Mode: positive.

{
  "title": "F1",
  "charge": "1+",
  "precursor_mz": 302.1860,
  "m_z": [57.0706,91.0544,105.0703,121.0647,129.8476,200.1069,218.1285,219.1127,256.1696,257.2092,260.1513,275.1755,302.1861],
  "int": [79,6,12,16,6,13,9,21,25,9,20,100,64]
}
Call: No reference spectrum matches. No confident formula. Precursor loses HCN to 275.1755. By mass alone: 121.0647 C8H9O+, 105.0703 C8H9+, 91.0544 C7H7+. RT 259 s.

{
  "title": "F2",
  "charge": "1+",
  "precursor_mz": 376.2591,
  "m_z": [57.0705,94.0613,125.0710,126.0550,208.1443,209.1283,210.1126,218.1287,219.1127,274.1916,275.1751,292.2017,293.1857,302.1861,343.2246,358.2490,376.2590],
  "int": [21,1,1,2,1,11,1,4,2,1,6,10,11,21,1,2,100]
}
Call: [M+H]+ of C21H33N3O3, probably CC(C)(C)C(=O)Nc1cc(NC(=O)C(C)(C)C)cc(NC(=O)C(C)(C)C)c1. RT 258 s.

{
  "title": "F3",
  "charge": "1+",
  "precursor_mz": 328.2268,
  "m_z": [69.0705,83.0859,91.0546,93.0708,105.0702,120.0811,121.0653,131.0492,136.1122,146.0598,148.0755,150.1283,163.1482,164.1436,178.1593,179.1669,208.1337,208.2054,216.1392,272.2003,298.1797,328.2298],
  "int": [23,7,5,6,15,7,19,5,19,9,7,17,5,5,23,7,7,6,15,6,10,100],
  "ion": ["C5H9+","C6H11+","C7H7+","C7H9+","C8H9+","C8H10N+","C8H9O+","C9H7O+ (loss of C12H23NO)","C9H14N+ (loss of C12H16O2)","C9H8NO+ (loss of C12H22O)","C9H10NO+ (loss of C12H20O)","C10H16N+ (loss of C11H14O2)","C12H19+ (loss of C9H11NO2)","C11H18N+ (loss of C10H12O2)","C12H20N+ (loss of C9H10O2)","","C12H18NO2+ (loss of C9H12)","","C14H18NO+ (loss of C7H12O)","","","C21H30NO2+ (precursor)"]
}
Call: C21H30NO2+; most likely C21H29NO2 as [M+H]+. No structure assigned. RT 268 s.

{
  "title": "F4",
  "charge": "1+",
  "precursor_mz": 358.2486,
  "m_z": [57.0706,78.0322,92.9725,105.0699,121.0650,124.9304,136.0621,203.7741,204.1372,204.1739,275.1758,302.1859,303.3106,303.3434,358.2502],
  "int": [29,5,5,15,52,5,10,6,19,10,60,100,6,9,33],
  "ion": ["C4H9+","","","C8H9+","C8H9O+","","","","","","C16H23N2O2+ (loss of C5H9N)","","","","C21H32N3O2+ (precursor)"]
}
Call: Ion formula C21H32N3O2+; adduct and structure open. Another ion of the same compound would help confirm this. RT 259 s.

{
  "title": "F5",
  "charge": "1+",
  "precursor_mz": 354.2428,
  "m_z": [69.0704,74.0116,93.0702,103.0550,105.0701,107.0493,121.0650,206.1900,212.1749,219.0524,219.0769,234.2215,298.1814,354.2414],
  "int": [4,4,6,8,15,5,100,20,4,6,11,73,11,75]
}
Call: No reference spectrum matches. Tentative formulas, best first: C23H32NO2+ 0.66. The first would be C23H31NO2 as [M+H]+. Under C23H32NO2+: fragments: 298.1814 C19H24NO2+, 234.2215 C16H28N+, 206.1900 C14H24N+, 121.0650 C8H9O+, 107.0493 C7H7O+, 105.0701 C8H9+, 103.0550 C8H7+, 93.0702 C7H9+, 69.0704 C5H9+. Precursor loses C4H8 to 298.1814. RT 259 s.

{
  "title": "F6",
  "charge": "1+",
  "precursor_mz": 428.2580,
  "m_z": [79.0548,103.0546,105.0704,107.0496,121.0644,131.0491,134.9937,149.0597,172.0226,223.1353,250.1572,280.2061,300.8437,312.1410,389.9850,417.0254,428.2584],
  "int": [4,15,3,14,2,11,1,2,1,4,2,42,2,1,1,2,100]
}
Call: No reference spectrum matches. Tentative formulas, best first: C29H34NO2+ 0.67; C21H38N3O4S+ 0.33. Under C29H34NO2+: fragments: 280.2061 C20H26N+, 149.0597 C9H9O2+, 131.0491 C9H7O+, 121.0644 C8H9O+, 107.0496 C7H7O+, 105.0704 C8H9+, 103.0546 C8H7+, 79.0548 C6H7+. RT 261 s.

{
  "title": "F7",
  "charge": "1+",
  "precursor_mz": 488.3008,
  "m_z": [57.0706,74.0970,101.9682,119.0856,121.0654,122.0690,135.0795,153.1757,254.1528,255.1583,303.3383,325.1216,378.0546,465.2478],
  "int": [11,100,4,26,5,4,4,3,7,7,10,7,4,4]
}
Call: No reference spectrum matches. No confident formula. By mass alone: 121.0654 C8H9O+, 119.0856 C9H11+, 74.0970 C4H12N+. RT 264 s.

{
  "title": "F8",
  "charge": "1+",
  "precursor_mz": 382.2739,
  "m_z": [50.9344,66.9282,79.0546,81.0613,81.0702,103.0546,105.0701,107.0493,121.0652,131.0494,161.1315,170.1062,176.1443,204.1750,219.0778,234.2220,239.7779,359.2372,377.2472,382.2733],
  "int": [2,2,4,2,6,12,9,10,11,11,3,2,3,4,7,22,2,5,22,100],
  "ion": ["","","C6H7+","","C6H9+","C8H7+","C8H9+","C7H7O+","C8H9O+","C9H7O+","","","C12H18N+","C14H22N+ (loss of C11H14O2)","","C16H28N+ (loss of C9H8O2)","","","","C25H36NO2+ (precursor)"]
}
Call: Ion formula C25H36NO2+; adduct and structure open. This scan alone may not settle the call. RT 261 s.

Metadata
Species: Staphylococcus
Instrument: Q Exactive HF
Preparation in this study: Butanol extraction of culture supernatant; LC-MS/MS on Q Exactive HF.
Sample metadata: medium: BHI
Dataset: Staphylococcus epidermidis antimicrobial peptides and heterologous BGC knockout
